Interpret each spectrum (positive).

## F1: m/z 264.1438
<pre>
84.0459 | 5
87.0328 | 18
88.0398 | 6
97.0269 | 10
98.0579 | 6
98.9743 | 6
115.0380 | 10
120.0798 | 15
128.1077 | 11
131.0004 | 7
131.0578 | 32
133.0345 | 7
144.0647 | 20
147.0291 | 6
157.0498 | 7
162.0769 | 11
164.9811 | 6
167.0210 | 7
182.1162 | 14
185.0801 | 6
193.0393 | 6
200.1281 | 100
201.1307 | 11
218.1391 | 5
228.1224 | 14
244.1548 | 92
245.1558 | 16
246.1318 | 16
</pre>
C11H22NO6+; most likely C11H21NO6 as [M+H]+. No structure assigned. Likely class: Carboxylic acids and derivatives. A better scan would help confirm this. Observed at 27 s.
Annotated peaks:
- m/z 88.0398 C3H6NO2+
- m/z 115.0380 C5H7O3+
- m/z 120.0798 C8H10N+
- m/z 128.1077 C7H14NO+
- m/z 144.0647 C6H10NO3+
- m/z 147.0291 C5H7O5+
- m/z 185.0801 C9H13O4+ (loss of C2H9NO2)
- m/z 200.1281 C10H18NO3+ (loss of CH2O2 + H2O)
- m/z 218.1391 C10H20NO4+ (loss of CH2O2)
- m/z 228.1224 C11H18NO4+ (loss of 2 H2O)
Ranked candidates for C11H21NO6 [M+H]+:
- CC(C)CC(NCC(=O)C(O)C(O)CO)C(=O)O: 0.17
- CC(C)CC(NCC1(O)OCC(O)C1O)C(=O)O (in silico): 0.15
- other: 0.68

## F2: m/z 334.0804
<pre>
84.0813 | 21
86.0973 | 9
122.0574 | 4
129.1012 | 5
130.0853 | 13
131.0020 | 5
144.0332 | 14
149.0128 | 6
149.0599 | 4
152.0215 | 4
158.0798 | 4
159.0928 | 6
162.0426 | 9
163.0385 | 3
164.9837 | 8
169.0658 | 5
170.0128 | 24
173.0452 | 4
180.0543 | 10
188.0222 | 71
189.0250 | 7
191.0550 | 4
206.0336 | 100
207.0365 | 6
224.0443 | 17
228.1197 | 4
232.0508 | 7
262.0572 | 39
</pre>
Reads as metal adduct ion. Observed at 52 s.

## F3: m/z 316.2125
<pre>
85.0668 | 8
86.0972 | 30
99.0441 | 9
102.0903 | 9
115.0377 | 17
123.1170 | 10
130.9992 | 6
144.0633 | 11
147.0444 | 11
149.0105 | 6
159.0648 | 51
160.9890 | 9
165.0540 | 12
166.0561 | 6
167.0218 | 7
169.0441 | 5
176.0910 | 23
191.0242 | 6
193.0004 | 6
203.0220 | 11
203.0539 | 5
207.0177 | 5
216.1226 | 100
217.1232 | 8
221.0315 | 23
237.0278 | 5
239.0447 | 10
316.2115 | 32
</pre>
Tentative composition C16H30NO5+. A better scan would help confirm this. Observed at 94 s.
Annotated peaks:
- m/z 86.0972 C5H12N+
- m/z 99.0441 C5H7O2+
- m/z 102.0903 C5H12NO+
- m/z 123.1170 C9H15+
- m/z 147.0444 C9H7O2+
- m/z 159.0648 C7H11O4+
- m/z 165.0540 C9H9O3+
- m/z 176.0910 C7H14NO4+
- m/z 216.1226 C10H18NO4+
- m/z 316.2115 C16H30NO5+ precursor

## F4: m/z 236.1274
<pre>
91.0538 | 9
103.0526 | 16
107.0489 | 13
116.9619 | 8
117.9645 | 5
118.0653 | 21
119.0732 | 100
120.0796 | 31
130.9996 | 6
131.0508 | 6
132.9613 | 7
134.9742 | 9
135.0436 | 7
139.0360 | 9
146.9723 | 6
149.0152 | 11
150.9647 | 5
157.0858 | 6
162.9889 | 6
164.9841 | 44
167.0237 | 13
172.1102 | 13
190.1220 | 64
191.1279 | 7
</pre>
C13H18NO3+; most likely C13H17NO3 as [M+H]+. No structure assigned. A better scan would help confirm this. Observed at 61 s.
Annotated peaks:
- m/z 91.0538 C7H7+
- m/z 107.0489 C7H7O+
- m/z 118.0653 C8H8N+
- m/z 119.0732 C8H9N+•
- m/z 120.0796 C8H10N+
- m/z 135.0436 C8H7O2+
- m/z 157.0858 C8H13O3+ (loss of C5H5N)
- m/z 190.1220 C12H16NO+ (loss of CH2O2)
Ranked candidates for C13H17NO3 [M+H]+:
- CC(=O)C(C)NC(Cc1ccccc1)C(=O)O (in silico): 0.17
- other: 0.83

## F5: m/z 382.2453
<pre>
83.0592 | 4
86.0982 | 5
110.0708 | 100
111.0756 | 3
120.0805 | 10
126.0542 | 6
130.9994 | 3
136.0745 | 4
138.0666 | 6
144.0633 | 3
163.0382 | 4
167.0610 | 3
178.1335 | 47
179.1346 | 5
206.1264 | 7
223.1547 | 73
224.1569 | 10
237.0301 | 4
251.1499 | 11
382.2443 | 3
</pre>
[M+H]+ of C18H31N5O4; a weak lead is CCC(C)C(NC(=O)C(NC(=O)C(N)Cc1cnc[nH]1)C(C)CC)C(=O)O or something close to it. Likely class: Polypeptides. Observed at 84 s.
Annotated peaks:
- m/z 110.0708 C5H8N3+
- m/z 120.0805 C8H10N+
- m/z 126.0542 C6H8NO2+
- m/z 138.0666 C6H8N3O+
- m/z 178.1335 C10H16N3+
- m/z 223.1547 C11H19N4O+
- m/z 251.1499 C12H19N4O2+
- m/z 382.2443 C18H32N5O4+ precursor
Ranked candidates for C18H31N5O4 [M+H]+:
- CC(C)CC(NC(=O)C(CC(C)C)NC(=O)C(N)Cc1cnc[nH]1)C(=O)O: 0.16
- CCC(C)C(NC(=O)C(CC(C)C)NC(=O)C(N)Cc1cnc[nH]1)C(=O)O: 0.08
- CCC(C)C(NC(=O)C(NC(=O)C(N)Cc1cnc[nH]1)C(C)CC)C(=O)O: 0.08
- CCC(C)C(NC(=O)C(N)Cc1cnc[nH]1)C(=O)NC(CC(C)C)C(=O)O: 0.06
- other: 0.62

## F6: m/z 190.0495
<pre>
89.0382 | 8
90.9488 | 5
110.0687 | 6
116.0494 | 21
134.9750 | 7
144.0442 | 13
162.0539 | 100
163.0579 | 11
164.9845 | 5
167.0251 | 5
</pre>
Likely Kynurenic acid, O=C(O)c1cc(=O)c2ccccc2[nH]1 (C10H7NO3, [M+H]+). Likely class: Quinolines and derivatives. Observed at 91 s.
Annotated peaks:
- m/z 89.0382 C7H5+
- m/z 116.0494 C8H6N+ (loss of C2H2O3)
- m/z 144.0442 C9H6NO+ (loss of CH2O2)
- m/z 162.0539 C9H8NO2+ (loss of CO)
Ranked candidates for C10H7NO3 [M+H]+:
- Kynurenic acid, O=C(O)c1cc(=O)c2ccccc2[nH]1: 0.78
- 8-hydroxy-2-quinolinecarboxylic acid, O=C(O)c1ccc2cccc(O)c2n1: 0.05
- other: 0.17

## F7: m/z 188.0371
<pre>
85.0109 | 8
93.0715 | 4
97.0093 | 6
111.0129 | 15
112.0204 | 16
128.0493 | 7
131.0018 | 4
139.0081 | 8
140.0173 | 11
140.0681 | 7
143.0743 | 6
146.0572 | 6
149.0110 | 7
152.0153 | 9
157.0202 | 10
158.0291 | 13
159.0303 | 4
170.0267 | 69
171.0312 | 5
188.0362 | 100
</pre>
Tentative composition C7H10NO3S+. This spectrum alone may not be enough to confirm it. Observed at 33 s.
Annotated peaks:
- m/z 85.0109 C4H5S+
- m/z 111.0129 C5H5NS+•
- m/z 112.0204 C5H6NS+ (loss of C2H4O3)
- m/z 139.0081 C6H5NOS+•
- m/z 152.0153 C7H6NOS+ (loss of 2 H2O)
- m/z 170.0267 C7H8NO2S+ (loss of H2O)
- m/z 188.0362 C7H10NO3S+ precursor
Ranked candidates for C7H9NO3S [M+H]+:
- 5-(2-hydroxyethyl)-4-methyl-1,3-thiazole-2-carboxylic acid, Cc1nc(C(=O)O)sc1CCO: 0.13
- other: 0.87

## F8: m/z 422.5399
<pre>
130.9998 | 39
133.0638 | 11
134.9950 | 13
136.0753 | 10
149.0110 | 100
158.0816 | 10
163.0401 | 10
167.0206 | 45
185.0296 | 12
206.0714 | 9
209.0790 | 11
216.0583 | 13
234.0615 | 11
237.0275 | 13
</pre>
Small ions: 158.0816 C7H12NO3+, 136.0753 C8H10NO+. Observed at 62 s.

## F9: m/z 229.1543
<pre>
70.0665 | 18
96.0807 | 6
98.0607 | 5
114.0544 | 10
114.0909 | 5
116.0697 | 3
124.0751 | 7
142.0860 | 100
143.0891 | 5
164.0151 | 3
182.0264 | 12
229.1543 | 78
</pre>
Tentatively Tmap, CC(C(=O)N1CCCC1C(=O)[O-])[N+](C)(C)C (C11H21N2O3, [M]+). Observed at 24 s.
Annotated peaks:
- m/z 96.0807 C6H10N+
- m/z 98.0607 C5H8NO+
- m/z 114.0544 C5H8NO2+
- m/z 114.0909 C6H12NO+
- m/z 124.0751 C7H10NO+
- m/z 142.0860 C7H12NO2+ (loss of C4H9NO)
- m/z 229.1543 C11H21N2O3+ precursor
Ranked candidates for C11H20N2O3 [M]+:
- Tmap, CC(C(=O)N1CCCC1C(=O)[O-])[N+](C)(C)C: 0.65
- other: 0.35

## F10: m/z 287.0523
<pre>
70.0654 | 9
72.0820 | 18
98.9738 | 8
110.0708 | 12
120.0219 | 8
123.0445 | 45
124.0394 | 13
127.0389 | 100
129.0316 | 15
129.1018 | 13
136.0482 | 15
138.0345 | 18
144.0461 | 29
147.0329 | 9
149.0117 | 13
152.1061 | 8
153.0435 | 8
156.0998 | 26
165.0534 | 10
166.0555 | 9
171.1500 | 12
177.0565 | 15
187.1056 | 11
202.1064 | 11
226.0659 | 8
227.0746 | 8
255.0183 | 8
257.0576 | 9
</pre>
Small ions: 129.1018 C6H13N2O+, 127.0389 C6H7O3+, 124.0394 C6H6NO2+, 123.0445 C7H7O2+, 110.0708 C5H8N3+, 70.0654 C4H8N+. Observed at 27 s.

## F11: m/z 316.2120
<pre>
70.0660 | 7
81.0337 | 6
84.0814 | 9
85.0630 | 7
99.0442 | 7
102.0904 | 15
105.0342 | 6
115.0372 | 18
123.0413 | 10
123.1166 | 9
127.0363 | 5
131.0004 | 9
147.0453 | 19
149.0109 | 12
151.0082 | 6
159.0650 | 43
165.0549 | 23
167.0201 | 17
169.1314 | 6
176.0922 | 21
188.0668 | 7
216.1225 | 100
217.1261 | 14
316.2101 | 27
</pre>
C16H30NO5+; most likely C16H29NO5 as [M+H]+. No structure assigned. Observed at 87 s.
Annotated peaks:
- m/z 81.0337 C5H5O+
- m/z 84.0814 C5H10N+
- m/z 99.0442 C5H7O2+
- m/z 102.0904 C5H12NO+
- m/z 105.0342 C7H5O+
- m/z 123.1166 C9H15+
- m/z 159.0650 C7H11O4+
- m/z 165.0549 C9H9O3+
- m/z 176.0922 C7H14NO4+
- m/z 216.1225 C10H18NO4+
- m/z 316.2101 C16H30NO5+ precursor
Ranked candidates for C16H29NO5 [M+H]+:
- COC(=O)CCC(=O)OCCN1C(C)(C)CC(O)CC1(C)C: 0.44
- C=C(CC(=O)OC)OOCCN1C(C)(C)CC(O)CC1(C)C: 0.19
- other: 0.37

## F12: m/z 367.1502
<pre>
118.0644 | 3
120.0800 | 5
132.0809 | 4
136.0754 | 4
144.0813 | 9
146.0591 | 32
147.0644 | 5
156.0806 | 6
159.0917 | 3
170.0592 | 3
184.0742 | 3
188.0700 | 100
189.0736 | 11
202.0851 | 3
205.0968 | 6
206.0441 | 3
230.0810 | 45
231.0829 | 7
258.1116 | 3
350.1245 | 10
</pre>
[M+H]+ of C17H22N2O7; a weak lead is 1-beta-D-Glucopyranosyl-L-tryptophan, NC(Cc1cn(C2OC(CO)C(O)C(O)C2O)c2ccccc12)C(=O)O or something close to it. Observed at 32 s.
Annotated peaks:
- m/z 120.0800 C8H10N+
- m/z 132.0809 C9H10N+
- m/z 136.0754 C8H10NO+
- m/z 144.0813 C10H10N+
- m/z 146.0591 C9H8NO+
- m/z 156.0806 C11H10N+
- m/z 188.0700 C11H10NO2+
- m/z 205.0968 C11H13N2O2+
- m/z 230.0810 C13H12NO3+
- m/z 350.1245 C17H20NO7+ (loss of NH3)
Ranked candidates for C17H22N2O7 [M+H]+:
- Tryptophan 2-C-mannoside, NC(Cc1c(C2OC(CO)C(O)C(O)C2O)[nH]c2ccccc12)C(=O)O: 0.29
- 1-beta-D-Glucopyranosyl-L-tryptophan, NC(Cc1cn(C2OC(CO)C(O)C(O)C2O)c2ccccc12)C(=O)O: 0.09
- NC(Cc1c[nH]c2ccccc12)C(=O)OC1C(O)OC(CO)C(O)C1O: 0.04
- other: 0.58

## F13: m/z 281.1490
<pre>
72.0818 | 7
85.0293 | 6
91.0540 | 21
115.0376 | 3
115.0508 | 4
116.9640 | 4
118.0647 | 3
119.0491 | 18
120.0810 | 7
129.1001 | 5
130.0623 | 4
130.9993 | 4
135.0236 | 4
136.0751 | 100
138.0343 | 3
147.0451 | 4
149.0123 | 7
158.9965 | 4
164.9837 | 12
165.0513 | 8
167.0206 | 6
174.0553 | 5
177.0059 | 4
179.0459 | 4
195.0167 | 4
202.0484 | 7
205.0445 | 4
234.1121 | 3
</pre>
C14H21N2O4+; most likely C14H20N2O4 as [M+H]+. No structure assigned. A better scan would help confirm this. Observed at 39 s.
Annotated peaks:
- m/z 91.0540 C7H7+
- m/z 119.0491 C8H7O+
- m/z 120.0810 C8H10N+
- m/z 136.0751 C8H10NO+

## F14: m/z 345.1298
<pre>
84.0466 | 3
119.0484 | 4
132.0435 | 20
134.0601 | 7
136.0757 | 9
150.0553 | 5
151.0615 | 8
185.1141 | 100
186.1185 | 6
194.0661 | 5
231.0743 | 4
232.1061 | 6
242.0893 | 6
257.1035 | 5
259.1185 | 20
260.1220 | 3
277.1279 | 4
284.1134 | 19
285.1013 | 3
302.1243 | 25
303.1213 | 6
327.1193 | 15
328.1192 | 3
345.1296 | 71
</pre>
Precursor loses H2O to 327.1193, HNCO to 302.1243. Small ions: 136.0757 C8H10NO+. Observed at 55 s.

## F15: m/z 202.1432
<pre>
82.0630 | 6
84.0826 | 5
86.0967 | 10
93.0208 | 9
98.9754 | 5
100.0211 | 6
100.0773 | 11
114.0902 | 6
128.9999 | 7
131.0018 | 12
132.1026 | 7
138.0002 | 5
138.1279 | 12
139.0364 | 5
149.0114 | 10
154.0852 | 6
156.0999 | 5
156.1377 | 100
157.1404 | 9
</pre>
C10H20NO3+; most likely C10H19NO3 as [M+H]+. No structure assigned. A better scan would help confirm this. Observed at 36 s.
Annotated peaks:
- m/z 86.0967 C5H12N+
- m/z 114.0902 C6H12NO+ (loss of C4H8O2)
- m/z 132.1026 C6H14NO2+ (loss of C4H6O)
- m/z 138.1279 C9H16N+ (loss of CH2O2 + H2O)
- m/z 154.0852 C8H12NO2+ (loss of C2H8O)
- m/z 156.1377 C9H18NO+ (loss of CH2O2)
Ranked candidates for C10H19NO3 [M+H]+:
- CC(=O)C(C)NC(CC(C)C)C(=O)O (in silico): 0.08
- 4-methyl-2-(2-oxobutylamino)pentanoic acid, CCC(=O)CNC(CC(C)C)C(=O)O: 0.03
- other: 0.89

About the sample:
Species: Malus domestica
Mass spectrometer: maXis
Preparation in this study: Methanol-water or ethanol-water extraction with internal standards (sulfa drugs); C18 reversed-phase UHPLC, Bruker maXis Impact QTOF, positive electrospray, LC-MS/MS.
Sample metadata: strain: Ribston Pippin; extract: methanol-water (4:1); material: apple cider; method: maXis Impact, C18, positive
Keywords: apple cider
